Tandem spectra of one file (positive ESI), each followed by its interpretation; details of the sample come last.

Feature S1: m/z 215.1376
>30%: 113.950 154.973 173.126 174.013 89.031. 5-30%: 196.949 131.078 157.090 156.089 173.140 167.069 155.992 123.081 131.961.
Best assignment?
Precursor loses C2H2O to 173.126. RT 73 s.

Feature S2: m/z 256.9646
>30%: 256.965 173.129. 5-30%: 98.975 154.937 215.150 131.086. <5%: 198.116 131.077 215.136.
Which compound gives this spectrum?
Likely inorganic or metal-containing ion. Confidence 0.80. RT 8 s.

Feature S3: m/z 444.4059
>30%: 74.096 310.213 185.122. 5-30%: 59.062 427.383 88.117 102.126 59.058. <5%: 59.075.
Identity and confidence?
Small ions: 74.096 C4H12N+, 59.062 C2H7N2+. RT 206 s.

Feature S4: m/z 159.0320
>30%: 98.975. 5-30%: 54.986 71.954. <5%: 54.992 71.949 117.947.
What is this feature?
Likely inorganic or metal-containing ion. Confidence 0.80. RT 57 s.

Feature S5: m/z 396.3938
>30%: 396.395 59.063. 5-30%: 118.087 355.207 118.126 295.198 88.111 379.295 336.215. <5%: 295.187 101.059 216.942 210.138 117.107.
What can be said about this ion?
Small ions: 118.087 C5H12NO2+, 88.111 C5H14N+. RT 244 s.

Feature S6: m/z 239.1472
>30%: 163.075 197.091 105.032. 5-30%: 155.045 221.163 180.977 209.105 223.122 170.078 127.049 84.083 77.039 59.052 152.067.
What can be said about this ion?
Small ions: 77.039 C6H5+. RT 78 s.

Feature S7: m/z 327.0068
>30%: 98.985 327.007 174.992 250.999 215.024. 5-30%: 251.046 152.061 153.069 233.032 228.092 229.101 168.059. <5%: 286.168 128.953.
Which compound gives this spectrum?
Ion C9H19Cl3O4P+, likely [M+H]+ of C9H18Cl3O4P; structure open. RT 248 s.

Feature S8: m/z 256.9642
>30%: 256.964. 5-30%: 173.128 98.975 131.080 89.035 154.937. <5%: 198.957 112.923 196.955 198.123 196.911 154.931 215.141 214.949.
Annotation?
Likely inorganic or metal-containing ion. Confidence 0.80. RT 73 s.

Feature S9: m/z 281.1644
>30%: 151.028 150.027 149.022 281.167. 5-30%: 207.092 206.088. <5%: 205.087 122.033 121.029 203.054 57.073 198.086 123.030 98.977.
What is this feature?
Ion formula probably C16H23O4+. The selected precursor is its M+2 isotope peak. RT 66 s.

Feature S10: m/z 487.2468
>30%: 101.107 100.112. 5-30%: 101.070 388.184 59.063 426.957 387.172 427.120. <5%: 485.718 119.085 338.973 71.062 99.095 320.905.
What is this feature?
Small ions: 101.107 C5H13N2+, 101.070 C4H9N2O+, 100.112 C6H14N+. RT 35 s.

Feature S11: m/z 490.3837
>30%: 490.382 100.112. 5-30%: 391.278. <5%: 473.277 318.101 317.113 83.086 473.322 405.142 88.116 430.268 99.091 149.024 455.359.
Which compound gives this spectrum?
Small ions: 100.112 C6H14N+, 99.091 C5H11N2+, 83.086 C6H11+. RT 214 s.

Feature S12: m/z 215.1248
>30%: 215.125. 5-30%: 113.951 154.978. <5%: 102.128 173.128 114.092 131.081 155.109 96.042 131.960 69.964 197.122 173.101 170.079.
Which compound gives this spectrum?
No confident match or formula. RT 27 s.

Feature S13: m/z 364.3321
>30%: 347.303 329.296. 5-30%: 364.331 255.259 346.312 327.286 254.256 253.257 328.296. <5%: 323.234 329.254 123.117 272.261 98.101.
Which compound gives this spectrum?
Ranked ion formulas (unconfirmed): C22H42N3O+ (score 0.95, explains 43%). The first would be C22H41N3O as [M+H]+. Assuming C22H42N3O+: fragments: 347.303 C22H39N2O+, 329.296 C22H37N2+. Precursor loses NH3 to 347.303, H2O + NH3 to 329.296. RT 193 s.

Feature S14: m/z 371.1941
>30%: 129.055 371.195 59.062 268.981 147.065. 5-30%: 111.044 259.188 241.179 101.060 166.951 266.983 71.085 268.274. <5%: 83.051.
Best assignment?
Small ions: 101.060 C5H9O2+, 71.085 C5H11+. RT 249 s.

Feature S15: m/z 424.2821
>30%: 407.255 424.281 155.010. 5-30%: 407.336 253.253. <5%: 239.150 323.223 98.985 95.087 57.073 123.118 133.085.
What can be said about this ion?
Ranked ion formulas (unconfirmed): C20H43NO6P+ (score 0.79, explains 78%). Assuming C20H43NO6P+: fragments: 407.255 C20H40O6P+, 253.253 C17H33O+, 155.010 C3H8O5P+. Precursor loses NH3 to 407.255. RT 111 s.

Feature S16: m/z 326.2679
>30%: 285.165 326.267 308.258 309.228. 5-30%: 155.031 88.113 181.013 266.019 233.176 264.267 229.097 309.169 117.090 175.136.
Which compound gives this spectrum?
Precursor loses H2O to 308.258. Small ions: 88.113 C5H14N+. RT 136 s.

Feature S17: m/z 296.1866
>30%: 149.023 [C8H5O3+]. 5-30%: 279.158 [C16H23O4+ (NH3 lost)] 205.084. <5%: 121.029.
Identity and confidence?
Likely Dibutyl phthalate, CCCCOC(=O)c1ccccc1C(=O)OCCCC or a close isomer (C16H22O4, [M+NH4]+). Likely class: Benzene and substituted derivatives. Confidence 0.90. RT 195 s.
Ranked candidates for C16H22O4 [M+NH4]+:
- Dibutyl phthalate, CCCCOC(=O)c1ccccc1C(=O)OCCCC, p=45%
- Diisobutyl phthalate, CC(C)COC(=O)c1ccccc1C(=O)OCC(C)C, p=3%
- something else, p=52%

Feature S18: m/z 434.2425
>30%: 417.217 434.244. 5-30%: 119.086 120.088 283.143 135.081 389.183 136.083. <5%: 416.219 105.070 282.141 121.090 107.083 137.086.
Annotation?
Ranked ion formulas (unconfirmed): C26H32N3O3+ (score 0.75, explains 79%). The first would be C26H31N3O3 as [M+H]+. Assuming C26H32N3O3+: peaks explained: 417.217 C26H29N2O3+, 389.183 C24H25N2O3+, 283.143 C17H19N2O2+, 135.081 C9H11O+, 119.086 C9H11+. Precursor loses NH3 to 417.217. RT 34 s.

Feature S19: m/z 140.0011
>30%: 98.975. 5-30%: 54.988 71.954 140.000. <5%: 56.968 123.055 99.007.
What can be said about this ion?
Likely inorganic or metal-containing ion. Confidence 0.80. RT 75 s.

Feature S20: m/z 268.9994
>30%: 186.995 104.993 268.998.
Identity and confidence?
Probably not a sample metabolite as such: salt cluster ion, C6H9O6Na4+. Confidence 0.97. RT 24 s.

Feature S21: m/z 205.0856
>30%: 149.023 [C8H5O3+ (C4H8 lost)]. 5-30%: 121.024 163.967 162.122 102.966. <5%: 65.049 63.927 205.088 [precursor] 115.056.
Best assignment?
Likely Monobutyl phthalate, CCCCOC(=O)c1ccccc1C(=O)O or a close isomer (C12H14O4, [M+H-H2O]+). Likely class: Benzene and substituted derivatives. Confidence 0.81. RT 133 s.
Ranked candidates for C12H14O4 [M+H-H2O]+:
- Monobutyl phthalate, CCCCOC(=O)c1ccccc1C(=O)O, p=38%
- something else, p=62%

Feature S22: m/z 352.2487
>30%: 74.097 [C4H12N+] 352.248 [precursor]. 5-30%: 335.294 291.974. <5%: 279.096 335.191 59.065 317.287 279.086 149.023 335.206 101.060 274.933 269.146.
Annotation?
Ion formula probably C20H34NO4+. This scan alone may not settle the call. Confidence 0.81. RT 131 s.

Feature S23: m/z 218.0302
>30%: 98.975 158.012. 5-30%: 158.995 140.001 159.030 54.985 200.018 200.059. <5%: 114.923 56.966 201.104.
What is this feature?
Probably not a sample metabolite as such: calcium adduct ion, CaC6H12NO5+. Confidence 0.62. RT 73 s.

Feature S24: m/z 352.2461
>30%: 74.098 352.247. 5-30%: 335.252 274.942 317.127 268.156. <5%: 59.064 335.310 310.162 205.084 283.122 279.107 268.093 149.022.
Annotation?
The ion is C20H34NO4+. This scan alone may not settle the call. Some main peaks are unassigned, so the spectrum may be mixed. RT 81 s.

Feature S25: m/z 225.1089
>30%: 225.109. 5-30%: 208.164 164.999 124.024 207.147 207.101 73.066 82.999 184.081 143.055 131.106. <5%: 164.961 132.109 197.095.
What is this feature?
Small ions: 73.066 C4H9O+. RT 28 s.

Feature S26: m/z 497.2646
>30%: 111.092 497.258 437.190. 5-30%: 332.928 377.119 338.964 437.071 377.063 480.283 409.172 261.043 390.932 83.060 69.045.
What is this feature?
Small ions: 111.092 C6H11N2+, 69.045 C3H5N2+. RT 36 s.

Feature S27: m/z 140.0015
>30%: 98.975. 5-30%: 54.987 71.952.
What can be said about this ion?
Likely inorganic or metal-containing ion. Confidence 0.80. RT 8 s.

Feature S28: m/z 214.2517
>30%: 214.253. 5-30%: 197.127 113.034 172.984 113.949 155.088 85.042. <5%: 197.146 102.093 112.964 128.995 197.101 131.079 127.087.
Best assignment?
Ion formula probably C14H32N+. The call may need more than this one scan. RT 80 s.

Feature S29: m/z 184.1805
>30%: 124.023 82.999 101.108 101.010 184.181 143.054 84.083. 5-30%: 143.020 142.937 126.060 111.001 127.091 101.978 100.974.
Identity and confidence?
Ion formula probably C10H22N3+. Another ion of the same compound would help confirm this. Some main peaks are unassigned, so the spectrum may be mixed. RT 80 s.

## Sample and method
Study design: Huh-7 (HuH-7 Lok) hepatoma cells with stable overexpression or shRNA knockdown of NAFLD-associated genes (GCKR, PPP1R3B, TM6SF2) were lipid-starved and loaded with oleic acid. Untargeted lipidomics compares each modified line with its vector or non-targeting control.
Sample: run type: standard; material: lipid standard mixture; method: positive mode QTOF lipidomics
Data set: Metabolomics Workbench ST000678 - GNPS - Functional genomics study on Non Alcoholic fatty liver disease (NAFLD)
